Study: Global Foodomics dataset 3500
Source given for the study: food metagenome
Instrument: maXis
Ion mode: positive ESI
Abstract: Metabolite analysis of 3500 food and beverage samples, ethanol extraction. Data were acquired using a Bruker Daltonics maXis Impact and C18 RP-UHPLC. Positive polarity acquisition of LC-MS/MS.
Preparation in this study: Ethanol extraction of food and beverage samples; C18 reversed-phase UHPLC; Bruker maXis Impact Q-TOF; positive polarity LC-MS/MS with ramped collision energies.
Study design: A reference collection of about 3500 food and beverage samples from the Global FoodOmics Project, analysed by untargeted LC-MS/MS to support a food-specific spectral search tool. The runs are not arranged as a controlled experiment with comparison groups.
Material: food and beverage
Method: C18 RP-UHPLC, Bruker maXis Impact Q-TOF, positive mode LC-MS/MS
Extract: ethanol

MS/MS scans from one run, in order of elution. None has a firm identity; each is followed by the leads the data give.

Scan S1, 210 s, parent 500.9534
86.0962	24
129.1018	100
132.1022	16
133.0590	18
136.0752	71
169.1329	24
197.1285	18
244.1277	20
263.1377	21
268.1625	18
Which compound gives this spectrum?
Not annotated.

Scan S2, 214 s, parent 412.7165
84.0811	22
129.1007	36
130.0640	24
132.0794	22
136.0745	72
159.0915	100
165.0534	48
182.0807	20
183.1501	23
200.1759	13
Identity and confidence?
Low-mass fragments fit 84.0811 C5H10N+.

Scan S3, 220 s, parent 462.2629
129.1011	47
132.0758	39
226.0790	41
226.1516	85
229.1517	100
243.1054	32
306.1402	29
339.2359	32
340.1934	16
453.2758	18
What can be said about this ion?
No annotation.

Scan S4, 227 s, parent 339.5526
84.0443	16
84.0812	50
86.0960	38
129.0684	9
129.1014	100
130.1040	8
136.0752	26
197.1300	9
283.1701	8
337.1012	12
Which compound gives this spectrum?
Low-mass fragments fit 84.0812 C5H10N+, 84.0443 C4H6NO+.

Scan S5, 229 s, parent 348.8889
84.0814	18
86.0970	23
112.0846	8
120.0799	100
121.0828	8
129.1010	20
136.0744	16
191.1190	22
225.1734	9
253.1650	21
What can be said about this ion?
Low-mass fragments fit 86.0970 C5H12N+, 84.0814 C5H10N+.

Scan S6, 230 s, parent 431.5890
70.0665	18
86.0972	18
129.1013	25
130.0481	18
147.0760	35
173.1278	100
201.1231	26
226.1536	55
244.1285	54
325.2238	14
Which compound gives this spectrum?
Low-mass fragments fit 86.0972 C5H12N+.

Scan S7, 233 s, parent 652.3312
136.0748	17	C6H8N4+•
183.1484	22
211.1426	30
233.1267	17
279.1326	100
280.1362	21
337.1032	13
374.2072	19	C17H30N2O7+•
442.1956	13	C18H28N5O8+
652.3290	25
Which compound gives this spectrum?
[M+H]+ of C34H45N5O8; a weak lead is CC(C)CC(N)C(=O)N1CCCC1C(=O)NC(Cc1ccc(O)cc1)C(=O)N1CCCC1C(=O)NC(Cc1ccc(O)cc1)C(=O)O or something close to it. Estimated probability 0.51.
Candidates for C34H45N5O8 [M+H]+, with the chance of each: CC(C)CC(N)C(=O)N1CCCC1C(=O)NC(Cc1ccc(O)cc1)C(=O)N1CCCC1C(=O)NC(Cc1ccc(O)cc1)C(=O)O 0.24 | CCC(C)C(N)C(=O)N1CCCC1C(=O)NC(Cc1ccc(O)cc1)C(=O)N1CCCC1C(=O)NC(Cc1ccc(O)cc1)C(=O)O (in silico) 0.04 | none of these 0.72

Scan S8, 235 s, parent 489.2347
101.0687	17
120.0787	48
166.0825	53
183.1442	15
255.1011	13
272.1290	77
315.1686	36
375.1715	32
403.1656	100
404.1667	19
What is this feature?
Not annotated.
